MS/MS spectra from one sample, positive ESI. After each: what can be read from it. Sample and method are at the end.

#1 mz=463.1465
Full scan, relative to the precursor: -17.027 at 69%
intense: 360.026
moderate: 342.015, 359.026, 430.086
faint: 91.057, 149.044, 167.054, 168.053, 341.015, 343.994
Reads as siloxane background ion. Retention time: 15.4 min. Collision energy 27.

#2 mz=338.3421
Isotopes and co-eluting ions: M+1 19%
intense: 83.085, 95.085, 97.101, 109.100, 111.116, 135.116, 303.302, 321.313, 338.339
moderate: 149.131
C22H44NO+; most likely C22H43NO as [M+H]+. No structure assigned. Likely class: Fatty Acyls. Retention time: 15.4 min. Collision energy 27.
Peak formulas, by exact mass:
- 83.085 C6H11+
- 95.085 C7H11+
- 97.101 C7H13+
- 109.100 C8H13+
- 111.116 C8H15+
- 135.116 C10H15+
- 149.131 C11H17+ loss of C11H27NO
- 303.302 C22H39+ loss of H2O + NH3
- 321.313 C22H41O+ loss of NH3
- 338.339 C22H44NO+ precursor

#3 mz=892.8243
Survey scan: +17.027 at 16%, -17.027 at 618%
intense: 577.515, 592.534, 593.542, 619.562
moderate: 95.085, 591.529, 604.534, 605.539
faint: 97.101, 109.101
Ion formula C56H108NO6+; adduct and structure open. Likely class: Glycerolipids. The selected precursor is its M+2 isotope peak. Retention time: 15.4 min. Collision energy 27.

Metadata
Organism: Helicoverpa armigera
Mass spectrometer: Thermo Fusion Tribrid Orbitrap
Treatment: artificial diet (control)
Method: positive mode
Time: late response (48 h)
Material: whole larvae
Medium: artificial diet
Sample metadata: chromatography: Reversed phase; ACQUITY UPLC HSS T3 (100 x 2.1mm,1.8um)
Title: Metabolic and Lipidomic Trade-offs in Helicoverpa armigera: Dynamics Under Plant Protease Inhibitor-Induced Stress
